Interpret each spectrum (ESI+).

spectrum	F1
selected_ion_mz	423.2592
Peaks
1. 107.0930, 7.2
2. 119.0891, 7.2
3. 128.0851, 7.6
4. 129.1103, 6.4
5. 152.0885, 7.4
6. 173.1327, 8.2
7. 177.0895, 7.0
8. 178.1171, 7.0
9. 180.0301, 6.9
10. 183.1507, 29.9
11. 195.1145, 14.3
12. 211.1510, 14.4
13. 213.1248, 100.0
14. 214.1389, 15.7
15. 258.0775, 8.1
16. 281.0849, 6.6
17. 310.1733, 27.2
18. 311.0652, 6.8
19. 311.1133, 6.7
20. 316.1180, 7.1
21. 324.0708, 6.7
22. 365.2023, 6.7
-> Main product ions: 213.1248 C10H17N2O3+, 195.1145 C10H15N2O2+, 183.1507 C10H19N2O+. C21H35N4O5+; most likely C21H34N4O5 as [M+H]+. No structure assigned. (p = 0.79). RT 2.3 min.
Candidates for C21H34N4O5 [M+H]+, with the chance of each: CCC(C)C(N)C(=O)N1CCCC1C(=O)N1CCCC1C(=O)N1CCCC1C(=O)O (in silico) (5%) | CC(C)CC(N)C(=O)N1CCCC1C(=O)N1CCCC1C(=O)N1CCCC1C(=O)O (in silico) (4%) | CCC(C)C(NC(=O)C1CCCN1)C(=O)N1CCCC1C(=O)N1CCCC1C(=O)O (in silico) (3%) | other (88%)

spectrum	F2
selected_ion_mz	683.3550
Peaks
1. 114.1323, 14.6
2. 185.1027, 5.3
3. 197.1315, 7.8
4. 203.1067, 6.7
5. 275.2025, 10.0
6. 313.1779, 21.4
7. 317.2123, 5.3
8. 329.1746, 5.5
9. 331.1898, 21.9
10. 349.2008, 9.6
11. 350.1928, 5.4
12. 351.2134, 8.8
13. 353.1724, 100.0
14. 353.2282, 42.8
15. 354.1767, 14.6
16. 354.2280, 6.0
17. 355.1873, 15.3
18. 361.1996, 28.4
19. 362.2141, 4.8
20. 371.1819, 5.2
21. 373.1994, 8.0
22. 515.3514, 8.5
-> Main product ions: 361.1996 C19H30NaO5+, 353.1724 C20H26NaO4+, 351.2134 C27H27+, 313.1779 C18H26NaO3+, 275.2025 C18H27O2+, 203.1067 C13H15O2+. Best ion formula, uncertain: C40H52NaO8+. (p = 0.59). RT 4.6 min.

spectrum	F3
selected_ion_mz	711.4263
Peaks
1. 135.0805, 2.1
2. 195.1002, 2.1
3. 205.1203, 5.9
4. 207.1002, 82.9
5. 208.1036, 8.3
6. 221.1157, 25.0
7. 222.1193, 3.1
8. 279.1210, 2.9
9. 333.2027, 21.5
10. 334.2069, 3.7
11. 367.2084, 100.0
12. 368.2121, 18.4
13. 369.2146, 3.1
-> Main product ions: 367.2084 C27H27O+, 221.1157 C11H18NaO3+, 207.1002 C10H16NaO3+. Best ion formula, uncertain: C36H64NaO12+. (p = 0.63). RT 5.2 min.

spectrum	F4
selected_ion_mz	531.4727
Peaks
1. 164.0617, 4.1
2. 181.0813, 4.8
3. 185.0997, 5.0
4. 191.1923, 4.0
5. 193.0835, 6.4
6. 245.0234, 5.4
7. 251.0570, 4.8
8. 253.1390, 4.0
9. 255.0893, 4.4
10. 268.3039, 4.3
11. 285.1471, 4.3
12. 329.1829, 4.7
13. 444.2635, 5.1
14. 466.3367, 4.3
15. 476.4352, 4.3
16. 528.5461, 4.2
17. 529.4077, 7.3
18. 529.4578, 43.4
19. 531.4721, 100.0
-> Candidate ion formulas, none certain: C30H63N2O5+ 0.09. RT 9.7 min.

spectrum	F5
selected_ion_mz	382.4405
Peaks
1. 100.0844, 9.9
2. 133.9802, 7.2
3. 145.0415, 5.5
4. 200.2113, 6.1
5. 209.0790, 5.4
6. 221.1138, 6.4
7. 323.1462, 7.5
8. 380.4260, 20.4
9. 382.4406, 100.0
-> Best ion formula, uncertain: C26H56N+. RT 10.9 min.

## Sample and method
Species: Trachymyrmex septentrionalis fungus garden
Instrument: maXis
Study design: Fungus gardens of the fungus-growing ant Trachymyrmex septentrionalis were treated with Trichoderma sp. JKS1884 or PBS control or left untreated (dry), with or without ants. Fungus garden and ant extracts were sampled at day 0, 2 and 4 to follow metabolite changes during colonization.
Time: day 4
Material: fungus garden
Extract: dichloromethane:methanol 2:1
Treatment: untreated (dry)
Title: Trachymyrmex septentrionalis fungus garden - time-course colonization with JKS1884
Keywords: Fungal garden, Ants, Trachymyrmex septentrionalis, Fungus-growing ants, Trichoderma sp.
